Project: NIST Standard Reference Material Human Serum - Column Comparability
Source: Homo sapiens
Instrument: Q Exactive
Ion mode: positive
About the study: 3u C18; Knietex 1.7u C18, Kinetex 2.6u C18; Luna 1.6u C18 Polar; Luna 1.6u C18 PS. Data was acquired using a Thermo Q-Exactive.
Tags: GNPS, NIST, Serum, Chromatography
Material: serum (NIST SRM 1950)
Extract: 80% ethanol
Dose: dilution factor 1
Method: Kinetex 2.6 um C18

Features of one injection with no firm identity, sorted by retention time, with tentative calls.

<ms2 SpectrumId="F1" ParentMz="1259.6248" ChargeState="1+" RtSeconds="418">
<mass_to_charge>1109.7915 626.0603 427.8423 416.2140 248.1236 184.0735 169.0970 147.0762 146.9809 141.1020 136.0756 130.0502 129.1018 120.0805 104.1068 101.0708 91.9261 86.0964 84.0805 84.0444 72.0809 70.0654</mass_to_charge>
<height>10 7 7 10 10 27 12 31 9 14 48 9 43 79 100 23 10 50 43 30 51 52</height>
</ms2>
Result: By mass alone: 169.0970 C8H13N2O2+, 147.0762 C5H11N2O3+, 141.1020 C7H13N2O+, 136.0756 C8H10NO+, 130.0502 C5H8NO3+, 129.1018 C6H13N2O+, 120.0805 C8H10N+, 104.1068 C5H14NO+, 101.0708 C4H9N2O+, 86.0964 C5H12N+, 84.0805 C5H10N+, 84.0444 C4H6NO+, 72.0809 C4H10N+, 70.0654 C4H8N+. No confident formula. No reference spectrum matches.

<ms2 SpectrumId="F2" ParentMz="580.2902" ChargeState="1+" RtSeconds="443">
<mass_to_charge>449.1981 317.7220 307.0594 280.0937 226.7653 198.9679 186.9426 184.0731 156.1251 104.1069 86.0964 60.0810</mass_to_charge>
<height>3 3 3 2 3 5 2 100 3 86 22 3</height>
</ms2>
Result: By mass alone: 104.1069 C5H14NO+, 86.0964 C5H12N+. No confident formula. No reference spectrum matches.

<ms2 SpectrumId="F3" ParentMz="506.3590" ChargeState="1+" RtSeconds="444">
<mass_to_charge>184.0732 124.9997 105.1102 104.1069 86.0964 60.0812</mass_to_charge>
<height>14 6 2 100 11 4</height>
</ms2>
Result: Probably LPC O-18:2, C26H52NO6P, as [M+H]+.
Fragment ions: 184.0732 C5H15NO4P+; 124.9997 C2H6O4P+; 104.1069 C5H14NO+; 86.0964 C5H12N+; 60.0812 C3H10N+

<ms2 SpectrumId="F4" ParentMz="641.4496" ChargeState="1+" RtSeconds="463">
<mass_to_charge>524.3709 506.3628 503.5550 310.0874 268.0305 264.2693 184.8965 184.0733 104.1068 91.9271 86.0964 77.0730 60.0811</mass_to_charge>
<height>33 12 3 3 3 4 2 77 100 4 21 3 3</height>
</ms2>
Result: A weak lead: PC 23:0;O, C31H62NO9P, [M+NH4]+.
Fragment ions: 524.3709 C26H55NO7P+; 506.3628 C29H51N2O3P+•; 184.0733 C5H15NO4P+; 104.1068 C5H14NO+; 86.0964 C5H12N+

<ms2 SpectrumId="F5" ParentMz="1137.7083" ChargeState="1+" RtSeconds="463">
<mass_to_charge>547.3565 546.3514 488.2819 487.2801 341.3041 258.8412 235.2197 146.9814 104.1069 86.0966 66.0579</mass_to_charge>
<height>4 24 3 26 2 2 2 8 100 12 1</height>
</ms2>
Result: By mass alone: 104.1069 C5H14NO+, 86.0966 C5H12N+. No confident formula. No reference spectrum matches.

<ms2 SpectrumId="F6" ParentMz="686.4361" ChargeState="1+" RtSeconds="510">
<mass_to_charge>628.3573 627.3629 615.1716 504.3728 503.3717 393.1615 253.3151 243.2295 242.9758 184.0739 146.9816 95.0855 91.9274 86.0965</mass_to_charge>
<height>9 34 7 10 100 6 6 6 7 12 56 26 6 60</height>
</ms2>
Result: Probably PC 26:1;O, C34H66NO9P, as [M+Na]+.
Fragment ions: 628.3573 C30H56NNaO9P+ loss of C4H10; 627.3629 C31H57NaO9P+ loss of C3H9N; 146.9816 C2H5NaO4P+; 95.0855 C7H11+; 86.0965 C5H12N+

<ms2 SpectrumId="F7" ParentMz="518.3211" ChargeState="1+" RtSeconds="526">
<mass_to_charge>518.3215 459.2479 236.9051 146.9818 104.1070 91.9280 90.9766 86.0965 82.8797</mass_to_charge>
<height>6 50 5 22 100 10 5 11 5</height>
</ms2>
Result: Probably LPC 16:0, C24H50NO7P, as [M+Na]+.
Fragment ions: 518.3215 precursor; 459.2479 C21H41NaO7P+ loss of C3H9N; 146.9818 C2H5NaO4P+; 104.1070 C5H14NO+; 86.0965 C5H12N+

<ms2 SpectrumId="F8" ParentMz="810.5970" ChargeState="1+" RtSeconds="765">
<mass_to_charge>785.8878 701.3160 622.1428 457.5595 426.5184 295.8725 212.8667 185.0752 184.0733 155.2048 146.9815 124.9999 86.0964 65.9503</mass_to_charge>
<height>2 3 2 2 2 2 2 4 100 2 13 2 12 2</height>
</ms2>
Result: A weak lead: PC 38:4, C46H84NO8P, [M+H]+. This ion alone may not settle the call.
Fragment ions: 184.0733 C5H15NO4P+; 86.0964 C5H12N+
